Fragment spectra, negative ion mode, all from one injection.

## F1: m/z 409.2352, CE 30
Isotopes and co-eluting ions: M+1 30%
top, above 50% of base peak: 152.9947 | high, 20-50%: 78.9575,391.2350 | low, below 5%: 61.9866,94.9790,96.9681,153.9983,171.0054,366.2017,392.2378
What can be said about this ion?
Probably LPA 16:0, C19H39O7P, as [M-H]-. Confidence 0.82. Retention time: 13.5 min.
Peaks:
- 78.9575: O3P-
- 152.9947: C3H6O5P-

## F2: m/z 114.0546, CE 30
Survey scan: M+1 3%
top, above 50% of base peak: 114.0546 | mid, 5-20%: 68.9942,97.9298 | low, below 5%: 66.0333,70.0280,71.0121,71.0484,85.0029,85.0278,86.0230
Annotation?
Ion formula C5H8NO2-; adduct and structure open. Retention time: 13.5 min.

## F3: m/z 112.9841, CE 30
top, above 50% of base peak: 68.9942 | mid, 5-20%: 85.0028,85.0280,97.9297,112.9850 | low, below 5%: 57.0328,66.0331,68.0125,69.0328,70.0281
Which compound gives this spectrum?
[M-H]- of C2HF3O2, probably Trifluoroacetic acid, O=C(O)C(F)(F)F. Likely class: Carboxylic acids and derivatives. A better scan would help confirm this. Confidence 0.77. Retention time: 13.5 min.
Chance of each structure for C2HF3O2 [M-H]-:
- Trifluoroacetic acid, O=C(O)C(F)(F)F: 77%
- none of these: 23%
Peaks:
- 68.9942: CF3- (CO2 lost)
- 112.9850: C2F3O2- (precursor)

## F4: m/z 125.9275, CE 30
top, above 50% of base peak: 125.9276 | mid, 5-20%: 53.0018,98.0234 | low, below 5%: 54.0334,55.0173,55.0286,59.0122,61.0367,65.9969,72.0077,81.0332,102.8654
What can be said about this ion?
Not annotated. Retention time: 13.5 min.

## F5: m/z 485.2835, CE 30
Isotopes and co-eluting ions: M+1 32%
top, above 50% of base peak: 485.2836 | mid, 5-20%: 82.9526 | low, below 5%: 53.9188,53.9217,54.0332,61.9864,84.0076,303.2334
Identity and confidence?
Small ions: 84.0076 C3H2NO2-, 54.0332 C3H4N-. Retention time: 13.6 min.

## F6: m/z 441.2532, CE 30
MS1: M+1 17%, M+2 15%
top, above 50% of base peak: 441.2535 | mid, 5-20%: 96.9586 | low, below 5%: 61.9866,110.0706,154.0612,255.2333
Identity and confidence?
Tentative formulas, best first: C21H37N4O4S- (score 0.26, explains 100%). Retention time: 13.6 min.

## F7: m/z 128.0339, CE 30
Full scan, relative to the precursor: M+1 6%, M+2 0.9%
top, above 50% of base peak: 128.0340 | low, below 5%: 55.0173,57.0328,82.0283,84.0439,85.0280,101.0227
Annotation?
Best ion formula, uncertain: C5H6NO3-. A better scan would help confirm this. Confidence 0.89. Retention time: 13.6 min.
Peaks:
- 55.0173: C3H3O- (C2H3NO2 lost)
- 57.0328: C3H5O- (C2HNO2 lost)
- 82.0283: C4H4NO- (CH2O2 lost)
- 84.0439: C4H6NO- (CO2 lost)
- 85.0280: C4H5O2- (HNCO lost)
- 101.0227: C4H5O3- (HCN lost)
- 128.0340: C5H6NO3- (precursor)

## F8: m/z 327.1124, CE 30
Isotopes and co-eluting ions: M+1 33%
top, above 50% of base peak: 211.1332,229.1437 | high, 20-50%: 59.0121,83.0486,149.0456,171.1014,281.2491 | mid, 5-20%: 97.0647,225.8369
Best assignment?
Small ions: 59.0121 C2H3O2-. Retention time: 13.6 min.

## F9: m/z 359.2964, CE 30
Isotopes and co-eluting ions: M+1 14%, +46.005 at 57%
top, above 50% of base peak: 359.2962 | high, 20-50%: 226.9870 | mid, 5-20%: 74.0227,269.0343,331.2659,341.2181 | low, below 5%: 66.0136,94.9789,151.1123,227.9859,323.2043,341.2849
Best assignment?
Losses from the precursor: C2H4 to 331.2659. Small ions: 74.0227 C2H4NO2-. Retention time: 13.6 min.

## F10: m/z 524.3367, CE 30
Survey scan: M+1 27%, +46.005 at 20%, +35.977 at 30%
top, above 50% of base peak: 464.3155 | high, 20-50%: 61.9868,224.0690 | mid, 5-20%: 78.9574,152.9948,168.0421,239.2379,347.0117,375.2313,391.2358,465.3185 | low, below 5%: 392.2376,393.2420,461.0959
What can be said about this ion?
Ion formula C25H51NO8P-; adduct and structure open. A better scan would help confirm this. Retention time: 13.6 min.

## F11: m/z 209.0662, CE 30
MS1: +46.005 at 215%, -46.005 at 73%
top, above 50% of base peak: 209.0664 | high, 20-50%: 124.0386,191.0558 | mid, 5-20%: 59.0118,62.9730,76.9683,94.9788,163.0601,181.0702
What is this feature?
Best ion formula, uncertain: C7H13O7-. A better scan would help confirm this. Confidence 0.69. Retention time: 13.6 min.
Peaks:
- 59.0118: C2H3O2-
- 163.0601: C6H11O5- (CH2O2 lost)
- 181.0702: C6H13O6- (CO lost)
- 191.0558: C7H11O6- (H2O lost)
- 209.0664: C7H13O7- (precursor)

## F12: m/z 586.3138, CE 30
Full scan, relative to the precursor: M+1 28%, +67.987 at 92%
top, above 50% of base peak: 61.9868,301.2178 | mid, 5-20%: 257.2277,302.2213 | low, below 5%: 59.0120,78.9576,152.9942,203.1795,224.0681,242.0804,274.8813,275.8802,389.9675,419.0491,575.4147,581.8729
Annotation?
Best ion formula, uncertain: C29H49NO9P-. Confidence 0.75. Retention time: 13.6 min.
Peaks:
- 257.2277: C19H29-
- 301.2178: C20H29O2-

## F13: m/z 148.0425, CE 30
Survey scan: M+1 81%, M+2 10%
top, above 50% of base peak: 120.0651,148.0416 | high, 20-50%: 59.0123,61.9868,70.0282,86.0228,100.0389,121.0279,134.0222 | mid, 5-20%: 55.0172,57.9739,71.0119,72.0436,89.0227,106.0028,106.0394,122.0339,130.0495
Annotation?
Losses from the precursor: CH4S to 100.0389. Small ions: 86.0228 C3H4NO2-, 72.0436 C3H6NO-, 71.0119 C3H3O2-, 70.0282 C3H4NO-, 59.0123 C2H3O2-, 55.0172 C3H3O-. Retention time: 13.6 min.

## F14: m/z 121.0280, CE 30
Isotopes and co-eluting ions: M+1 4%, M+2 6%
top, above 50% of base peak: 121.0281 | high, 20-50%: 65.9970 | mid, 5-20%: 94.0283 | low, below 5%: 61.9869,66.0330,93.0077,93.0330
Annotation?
Best ion formula, uncertain: C7H5O2-. Retention time: 13.6 min.

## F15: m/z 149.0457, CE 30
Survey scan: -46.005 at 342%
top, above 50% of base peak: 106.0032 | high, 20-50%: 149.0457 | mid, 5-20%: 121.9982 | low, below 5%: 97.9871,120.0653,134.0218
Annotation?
Ion formula C5H9O5-; adduct and structure open. Another ion of the same compound would help confirm this. Some main peaks are unassigned, so the spectrum may be mixed. Retention time: 13.6 min.

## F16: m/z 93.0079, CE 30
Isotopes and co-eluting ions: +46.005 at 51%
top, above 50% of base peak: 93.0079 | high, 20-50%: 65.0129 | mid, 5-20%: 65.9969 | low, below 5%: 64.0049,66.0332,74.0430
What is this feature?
Best ion formula, uncertain: C4HN2O-. The call may need more than this one scan. Confidence 0.58. Retention time: 13.6 min.
Chance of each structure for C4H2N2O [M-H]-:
- 2-(hydroxymethylidene)propanedinitrile, N#CC(C#N)=CO: 28%
- none of these: 72%
Peaks:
- 65.0129: C3HN2- (CO lost)
- 65.9969: C3NO- (HCN lost)
- 93.0079: C4HN2O- (precursor)

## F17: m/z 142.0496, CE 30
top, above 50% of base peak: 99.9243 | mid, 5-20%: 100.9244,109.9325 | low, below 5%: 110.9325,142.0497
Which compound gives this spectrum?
Reads as inorganic or metal-containing ion. Confidence 0.80. The spectrum may be mixed. Retention time: 13.6 min.

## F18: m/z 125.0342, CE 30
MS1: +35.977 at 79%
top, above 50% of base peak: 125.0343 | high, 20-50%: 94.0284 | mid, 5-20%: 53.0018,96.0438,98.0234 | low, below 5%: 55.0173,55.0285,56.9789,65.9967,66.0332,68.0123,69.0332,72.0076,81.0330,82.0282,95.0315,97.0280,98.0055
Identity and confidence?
C5H5N2O2-; most likely C5H6N2O2 as [M-H]-. No structure assigned. Retention time: 13.6 min.

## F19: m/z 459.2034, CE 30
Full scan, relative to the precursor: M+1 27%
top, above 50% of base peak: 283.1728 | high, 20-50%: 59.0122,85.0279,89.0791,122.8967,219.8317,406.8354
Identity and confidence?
Tentative formulas, best first: C18H35O13- (score 0.21, explains 54%); C25H31O8- (score 0.17, explains 54%). Losses from the precursor: C6H8O6 to 283.1728. Small ions: 59.0122 C2H3O2-. Retention time: 13.7 min.

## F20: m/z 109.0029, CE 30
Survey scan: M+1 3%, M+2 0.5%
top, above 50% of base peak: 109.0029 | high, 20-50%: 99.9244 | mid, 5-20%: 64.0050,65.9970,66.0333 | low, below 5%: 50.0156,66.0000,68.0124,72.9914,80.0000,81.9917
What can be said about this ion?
Losses from the precursor: HNCO to 65.9970. Retention time: 13.7 min.

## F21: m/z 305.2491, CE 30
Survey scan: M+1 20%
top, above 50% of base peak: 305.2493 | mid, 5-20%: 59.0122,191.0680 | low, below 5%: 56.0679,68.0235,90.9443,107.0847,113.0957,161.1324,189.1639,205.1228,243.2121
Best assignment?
Best ion formula, uncertain: C20H33O2-. Possibly formed in the source. Confidence 0.80. Retention time: 13.7 min.
Peaks:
- 59.0122: C2H3O2-
- 107.0847: C8H11-
- 113.0957: C7H13O-
- 161.1324: C12H17-
- 189.1639: C14H21-
- 205.1228: C13H17O2-
- 243.2121: C18H27- (C2H6O2 lost)
- 305.2493: C20H33O2- (precursor)

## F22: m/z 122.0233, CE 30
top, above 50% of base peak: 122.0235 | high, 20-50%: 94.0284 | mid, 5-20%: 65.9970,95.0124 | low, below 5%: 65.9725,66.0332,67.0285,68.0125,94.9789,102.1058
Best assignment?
C6H4NO2-; most likely C6H5NO2 as [M-H]-. No structure assigned. Confidence 0.87. The spectrum may be mixed. Retention time: 13.7 min.
Peaks:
- 65.9970: C3NO- (C3H4O lost)
- 66.0332: C4H4N- (C2O2 lost)
- 94.0284: C5H4NO- (CO lost)
- 95.0124: C5H3O2- (HCN lost)
- 122.0235: C6H4NO2- (precursor)

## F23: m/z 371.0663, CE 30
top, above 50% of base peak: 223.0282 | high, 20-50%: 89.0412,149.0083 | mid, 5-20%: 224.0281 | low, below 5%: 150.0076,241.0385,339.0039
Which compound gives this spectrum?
Tentative formulas, best first: C13H15N4O7S- (score 0.38, explains 93%). Retention time: 13.7 min.

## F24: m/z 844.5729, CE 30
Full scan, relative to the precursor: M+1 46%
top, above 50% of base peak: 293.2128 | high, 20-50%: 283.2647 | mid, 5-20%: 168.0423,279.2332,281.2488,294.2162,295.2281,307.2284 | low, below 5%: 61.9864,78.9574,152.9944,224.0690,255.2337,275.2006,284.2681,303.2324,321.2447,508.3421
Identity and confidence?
C45H83NO11P-; most likely C44H82NO9P as [M+HCOO]-. No structure assigned. Confidence 0.82. Retention time: 13.7 min.
Peaks:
- 78.9574: O3P-
- 279.2332: C18H31O2-
- 281.2488: C18H33O2-
- 283.2647: C18H35O2-

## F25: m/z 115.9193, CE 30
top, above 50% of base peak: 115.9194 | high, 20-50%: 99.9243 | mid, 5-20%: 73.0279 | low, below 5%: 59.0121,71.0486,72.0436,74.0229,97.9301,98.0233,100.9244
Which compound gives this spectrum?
Reads as inorganic or metal-containing ion. Confidence 0.80. Retention time: 13.7 min.

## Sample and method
Source: Mus musculus
Instrument: Thermo Q Exactive Orbitrap
Study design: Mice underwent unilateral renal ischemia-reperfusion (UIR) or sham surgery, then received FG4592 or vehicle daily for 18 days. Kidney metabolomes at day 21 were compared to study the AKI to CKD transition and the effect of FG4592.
Run details: material: kidney; method: negative mode; time: day 21 after surgery; treatment: unilateral ischemia-reperfusion (UIR); strain: C57BL/6
Dataset: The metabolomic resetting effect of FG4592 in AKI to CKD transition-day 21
